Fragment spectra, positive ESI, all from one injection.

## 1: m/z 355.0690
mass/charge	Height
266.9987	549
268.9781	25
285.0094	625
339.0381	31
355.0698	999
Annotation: Likely siloxane background ion. RT = 516 s

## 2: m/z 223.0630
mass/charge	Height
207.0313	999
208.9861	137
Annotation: Likely siloxane background ion. This scan alone may not settle the call. RT = 522 s

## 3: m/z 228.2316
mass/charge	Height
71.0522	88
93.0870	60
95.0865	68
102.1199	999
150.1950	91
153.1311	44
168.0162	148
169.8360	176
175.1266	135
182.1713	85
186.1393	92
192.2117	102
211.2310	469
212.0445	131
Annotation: Tentative composition C14H30NO+. This scan alone may not settle the call. RT = 523 s

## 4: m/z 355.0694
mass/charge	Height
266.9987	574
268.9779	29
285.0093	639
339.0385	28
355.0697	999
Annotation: Likely siloxane background ion. RT = 525 s

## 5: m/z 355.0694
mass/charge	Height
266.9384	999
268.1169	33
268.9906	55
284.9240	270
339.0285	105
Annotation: Likely siloxane background ion. This scan alone may not settle the call. RT = 525 s

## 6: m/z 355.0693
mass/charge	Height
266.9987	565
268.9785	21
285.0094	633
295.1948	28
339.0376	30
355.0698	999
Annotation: Likely siloxane background ion. RT = 534 s

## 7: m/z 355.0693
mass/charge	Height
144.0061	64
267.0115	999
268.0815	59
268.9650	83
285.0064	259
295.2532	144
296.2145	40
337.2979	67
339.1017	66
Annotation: Likely siloxane background ion. This scan alone may not settle the call. RT = 534 s

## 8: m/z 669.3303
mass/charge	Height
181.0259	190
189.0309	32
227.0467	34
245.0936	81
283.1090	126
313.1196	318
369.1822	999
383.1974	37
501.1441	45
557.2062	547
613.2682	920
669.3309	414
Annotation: Precursor loses C4H8 to 613.2682. Tentative formulas, best first: C34H55O9P2+ 0.14. RT = 535 s

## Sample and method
Source: Homo sapiens
Acquired on: LTQ Velos ETD
Method: lipidomics LC-MS/MS positive mode
Material: cerebrospinal fluid
Clinical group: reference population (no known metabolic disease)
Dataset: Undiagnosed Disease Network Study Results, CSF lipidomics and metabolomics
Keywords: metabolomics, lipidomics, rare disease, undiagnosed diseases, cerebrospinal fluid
